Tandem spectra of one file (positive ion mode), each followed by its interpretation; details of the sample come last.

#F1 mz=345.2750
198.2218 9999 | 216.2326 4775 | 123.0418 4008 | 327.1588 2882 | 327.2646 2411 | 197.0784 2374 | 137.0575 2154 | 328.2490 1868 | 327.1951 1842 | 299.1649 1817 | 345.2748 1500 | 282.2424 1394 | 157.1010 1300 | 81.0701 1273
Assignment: C18H37N2O4+; most likely C18H36N2O4 as [M+H]+. No structure assigned. RT = 518 s

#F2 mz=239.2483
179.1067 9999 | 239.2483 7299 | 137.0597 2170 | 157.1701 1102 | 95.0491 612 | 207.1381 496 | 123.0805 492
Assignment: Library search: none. No formula scored well. Low-mass fragments fit 157.1701 C9H21N2+. RT = 478 s

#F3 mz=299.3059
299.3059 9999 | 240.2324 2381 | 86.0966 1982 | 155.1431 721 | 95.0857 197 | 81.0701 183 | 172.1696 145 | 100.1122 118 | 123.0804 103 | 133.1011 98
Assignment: Likely N-(4-aminobutyl)tetradecanamide, CCCCCCCCCCCCCC(=O)NCCCCN or a close isomer (C18H38N2O, [M+H]+). RT = 456 s

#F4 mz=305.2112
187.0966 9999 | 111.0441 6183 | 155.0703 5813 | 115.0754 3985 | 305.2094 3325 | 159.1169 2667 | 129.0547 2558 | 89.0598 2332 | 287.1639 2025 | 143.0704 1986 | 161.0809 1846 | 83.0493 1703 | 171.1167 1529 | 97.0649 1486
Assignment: C19H29O3+; most likely C19H28O3 as [M+H]+. No structure assigned. RT = 560 s

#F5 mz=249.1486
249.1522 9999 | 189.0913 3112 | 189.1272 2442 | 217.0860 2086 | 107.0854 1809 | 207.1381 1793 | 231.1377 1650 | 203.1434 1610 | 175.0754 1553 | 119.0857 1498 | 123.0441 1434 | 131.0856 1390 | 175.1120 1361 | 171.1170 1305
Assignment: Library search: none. No formula scored well. Precursor loses H2O to 231.1377, C2H2O to 207.1381, CH2O2 to 203.1434, C2H4O2 to 189.1272. Low-mass fragments fit 171.1170 C13H15+, 131.0856 C10H11+, 123.0441 C7H7O2+, 119.0857 C9H11+, 107.0854 C8H11+. RT = 513 s

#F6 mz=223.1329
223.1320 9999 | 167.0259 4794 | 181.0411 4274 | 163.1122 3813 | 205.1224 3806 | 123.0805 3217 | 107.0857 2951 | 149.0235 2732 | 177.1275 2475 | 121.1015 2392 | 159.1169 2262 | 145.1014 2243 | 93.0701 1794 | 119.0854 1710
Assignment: C13H19O3+; most likely C13H18O3 as [M+H]+. No structure assigned. RT = 567 s

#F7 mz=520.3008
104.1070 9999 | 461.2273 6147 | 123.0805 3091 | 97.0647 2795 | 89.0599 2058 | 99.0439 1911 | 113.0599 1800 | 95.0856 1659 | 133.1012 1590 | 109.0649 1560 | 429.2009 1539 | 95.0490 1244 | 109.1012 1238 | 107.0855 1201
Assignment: C23H48NNaO8P+; most likely C23H48NO8P as [M+Na]+. No structure assigned. Likely class: Glycerophospholipids. This scan alone may not settle the call. RT = 569 s

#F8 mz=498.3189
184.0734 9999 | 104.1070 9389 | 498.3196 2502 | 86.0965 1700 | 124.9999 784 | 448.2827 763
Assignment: Tentatively the lipid LPC 15:0;O (C23H48NO8P, [M+H]+). RT = 568 s

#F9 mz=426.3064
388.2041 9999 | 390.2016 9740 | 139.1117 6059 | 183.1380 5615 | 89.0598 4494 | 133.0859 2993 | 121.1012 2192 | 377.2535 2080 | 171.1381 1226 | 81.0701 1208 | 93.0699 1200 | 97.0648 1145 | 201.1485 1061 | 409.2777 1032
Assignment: C20H44NO8+; most likely C20H40O8 as [M+NH4]+. No structure assigned. RT = 496 s.
Chance of each structure for C20H40O8 [M+NH4]+: 13% COC(=O)CCCCCCCCOCCOCCOCCOCCOCCO (in silico) | 87% other

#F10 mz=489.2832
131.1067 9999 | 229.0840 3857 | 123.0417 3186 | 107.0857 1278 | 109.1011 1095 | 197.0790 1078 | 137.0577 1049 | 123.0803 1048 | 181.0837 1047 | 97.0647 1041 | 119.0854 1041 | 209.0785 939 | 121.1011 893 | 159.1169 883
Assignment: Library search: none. No formula scored well. Low-mass fragments fit 131.1067 C7H15O2+, 119.0854 C9H11+, 109.1011 C8H13+, 107.0857 C8H11+, 97.0647 C6H9O+. RT = 521 s

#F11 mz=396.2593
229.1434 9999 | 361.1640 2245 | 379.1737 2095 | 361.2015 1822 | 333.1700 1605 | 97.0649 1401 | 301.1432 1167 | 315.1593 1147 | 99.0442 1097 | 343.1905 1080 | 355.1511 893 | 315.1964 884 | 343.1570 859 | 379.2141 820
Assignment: Composition C18H38NO8+; not identified further. Some main peaks are unassigned, so the spectrum may be mixed. RT = 463 s

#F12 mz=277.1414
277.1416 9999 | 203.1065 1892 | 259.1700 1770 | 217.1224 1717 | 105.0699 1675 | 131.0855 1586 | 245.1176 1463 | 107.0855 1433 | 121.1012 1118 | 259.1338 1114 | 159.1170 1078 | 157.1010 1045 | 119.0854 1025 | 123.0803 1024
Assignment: Ion formula probably C14H22NaO4+. May be an in-source fragment. RT = 550 s

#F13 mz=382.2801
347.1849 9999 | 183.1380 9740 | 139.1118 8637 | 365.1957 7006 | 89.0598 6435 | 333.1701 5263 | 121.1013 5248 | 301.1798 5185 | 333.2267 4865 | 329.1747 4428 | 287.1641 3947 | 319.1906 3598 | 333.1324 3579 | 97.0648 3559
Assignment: C18H40NO7+; most likely C18H36O7 as [M+NH4]+. No structure assigned. RT = 492 s

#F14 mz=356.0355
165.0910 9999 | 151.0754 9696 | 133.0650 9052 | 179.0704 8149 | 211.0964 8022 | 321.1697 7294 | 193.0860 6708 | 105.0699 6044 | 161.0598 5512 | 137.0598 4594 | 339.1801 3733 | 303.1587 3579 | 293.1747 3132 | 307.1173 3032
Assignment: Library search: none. Ranked ion formulas (unconfirmed): C15H15ClNO5S+, score 0.25. Low-mass fragments fit 151.0754 C9H11O2+, 137.0598 C8H9O2+, 105.0699 C8H9+. RT = 467 s

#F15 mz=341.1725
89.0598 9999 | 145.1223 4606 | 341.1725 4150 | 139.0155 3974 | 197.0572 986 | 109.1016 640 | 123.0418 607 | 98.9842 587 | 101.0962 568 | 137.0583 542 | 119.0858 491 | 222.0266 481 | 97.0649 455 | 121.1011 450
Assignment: Ion formula probably C14H30O7P+. RT = 459 s

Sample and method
Source given for the study: environmental samples
Acquired on: Q Exactive
Preparation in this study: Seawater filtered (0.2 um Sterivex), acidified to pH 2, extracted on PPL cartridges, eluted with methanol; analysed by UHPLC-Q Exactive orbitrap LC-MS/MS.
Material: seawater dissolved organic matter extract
Setting: dark incubation experiment
Time: initial
Extract: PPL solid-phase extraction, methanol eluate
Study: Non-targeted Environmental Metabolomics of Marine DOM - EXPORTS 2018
